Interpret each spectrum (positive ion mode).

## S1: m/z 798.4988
Dominant: 85.0289 [C4H5O2+] | Intermediate: 81.0705 [C6H9+] 95.0860 [C7H11+] 97.0288 [C5H5O2+] 109.0286 [C6H5O2+] 109.1015 [C8H13+] 123.1169 [C9H15+] 127.0390 [C6H7O3+] 137.1323 [C10H17+] 145.0494 [C6H9O4+] 191.1794 [C14H23+] 203.1792 [C15H23+] 393.3517 [C29H45+] 439.3576 [C30H47O2+] | Minor: 99.0445 [C5H7O2+] 121.1015 [C9H13+] 163.0601 [C6H11O5+] 179.1795 [C13H23+] 189.1639 [C14H21+] 241.1956 [C18H25+] 259.1701 [C17H23O2+] 411.3613 [C29H47O+]
Annotation?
Tentatively CC1(C)CCC2(C(=O)O)CCC3(C)C(=CCC4C5(C)CCC(OC6OC(COC7OC(CO)C(O)C(O)C7O)C(O)C(O)C6O)C(C)(C)C5CCC43C)C2C1 or a related isomer (C42H68O13, [M+NH4]+). Likely class: Prenol lipids. RT = 4.9 min.
Possible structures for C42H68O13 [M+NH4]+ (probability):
  CC1(C)CCC2(C(=O)O)CCC3(C)C(=CCC4C5(C)CCC(OC6OC(CO)C(OC7OC(CO)C(O)C(O)C7O)C(O)C6O)C(C)(C)C5CCC43C)C2C1: 0.05
  Acutoside a, CC1(C)CCC2(C(=O)O)CCC3(C)C(=CCC4C5(C)CCC(OC6OC(CO)C(O)C(O)C6OC6OC(CO)C(O)C(O)C6O)C(C)(C)C5CCC43C)C2C1: 0.05
  CC1(C)CCC2(C(=O)OC3OC(COC4OC(CO)C(O)C(O)C4O)C(O)C(O)C3O)CCC3(C)C(=CCC4C5(C)CCC(O)C(C)(C)C5CCC43C)C2C1: 0.05
  CC1(C)CCC2(C(=O)O)CCC3(C)C(=CCC4C5(C)CCC(OC6OC(COC7OC(CO)C(O)C(O)C7O)C(O)C(O)C6O)C(C)(C)C5CCC43C)C2C1: 0.03
  not listed: 0.82

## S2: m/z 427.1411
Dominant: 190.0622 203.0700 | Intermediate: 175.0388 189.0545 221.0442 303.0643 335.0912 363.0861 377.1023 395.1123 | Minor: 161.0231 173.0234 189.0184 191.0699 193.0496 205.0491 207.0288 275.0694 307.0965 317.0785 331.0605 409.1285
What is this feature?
Reads as metal adduct ion. RT = 4.9 min

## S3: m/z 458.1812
Dominant: 207.0652 [C11H11O4+] 331.0600 335.0911 363.0860 [C21H15O6+ loss of C3H13NO2] | Intermediate: 175.0387 [C10H7O3+] 193.0499 [C10H9O4+] 275.0699 303.0645 307.0958 [C19H15O4+ loss of C5H13NO4] 337.1081 [C20H17O5+ loss of C4H11NO3] 367.1174 [C21H19O6+ loss of C3H9NO2] 381.0965 [C21H17O7+ loss of C3H11NO] 395.1135 [C22H19O7+ loss of C2H9NO] | Minor: 147.0441 [C9H7O2+] 219.0820 247.0753 [C17H11O2+] 277.0866 [C18H13O3+ loss of C6H15NO5] 279.1007 309.1118 [C19H17O4+ loss of C5H11NO4] 321.0765 351.1249 353.1016 [C20H17O6+ loss of C4H11NO2]
Best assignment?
Likely formula C24H24O8 ([M+NH4]+, ion C24H28NO8+). RT = 4.9 min

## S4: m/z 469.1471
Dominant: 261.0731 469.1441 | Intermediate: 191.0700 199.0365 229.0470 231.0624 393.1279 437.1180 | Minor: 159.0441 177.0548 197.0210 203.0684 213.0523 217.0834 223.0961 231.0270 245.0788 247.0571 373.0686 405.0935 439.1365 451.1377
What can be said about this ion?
Reads as metal adduct ion. RT = 4.9 min

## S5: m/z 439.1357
Dominant: 202.0599 [C10H11NaO3+•] 367.1513 [C20H24NaO5+ loss of C2O3] 411.1411 [C21H24NaO7+ loss of CO] | Intermediate: 379.1149 [C20H20NaO6+ loss of C2H4O2] 439.1358 [precursor] | Minor: 143.0466 [C8H8NaO+] 201.0518 215.0675 229.0473 260.0652 274.0600 303.0982 335.1250 [C19H20NaO4+ loss of C3H4O4] 347.0889 [C19H16NaO5+ loss of C3H8O3] 395.1465
What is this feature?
Likely formula C22H24O8 ([M+Na]+, ion C22H24NaO8+). RT = 5.0 min

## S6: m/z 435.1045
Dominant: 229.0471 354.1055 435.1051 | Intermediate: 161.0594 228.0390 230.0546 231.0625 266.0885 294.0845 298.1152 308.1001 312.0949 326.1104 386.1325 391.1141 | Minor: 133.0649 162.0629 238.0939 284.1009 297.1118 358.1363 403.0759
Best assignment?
Ion formula C22H20NaO8+; adduct and structure open. Possibly formed in the source. RT = 5.0 min

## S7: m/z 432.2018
Dominant: 207.0650 [C11H11O4+] | Intermediate: 147.0439 [C9H7O2+] 149.0596 [C9H9O2+] 175.0388 [C10H7O3+] 177.0545 [C10H9O3+] 193.0494 [C10H9O4+] | Minor: 91.0547 119.0492 121.0649 165.0544 179.0703 191.0701 [C11H11O3+] 209.0810 [C11H13O4+] 277.0867 291.0997 337.1068
What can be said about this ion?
Likely formula C23H26O7 ([M+NH4]+, ion C23H30NO7+). RT = 5.0 min

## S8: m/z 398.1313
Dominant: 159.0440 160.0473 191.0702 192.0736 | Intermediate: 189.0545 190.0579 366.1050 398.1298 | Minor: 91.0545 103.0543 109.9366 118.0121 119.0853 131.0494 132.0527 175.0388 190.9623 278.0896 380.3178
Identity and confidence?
Ion formula C22H21O7+; adduct and structure open. What was isolated is the M+1 isotope of that ion. RT = 5.0 min

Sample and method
Organism or sample type: Stachytarpheta cayennensis
Mass spectrometer: Q Exactive
Preparation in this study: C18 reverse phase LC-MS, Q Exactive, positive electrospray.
Extract: methanol-water (4:1)
Method: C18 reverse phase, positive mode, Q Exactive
Material: plant
Latitude and longitude as deposited: 21.62 N, 158.01 W
Project: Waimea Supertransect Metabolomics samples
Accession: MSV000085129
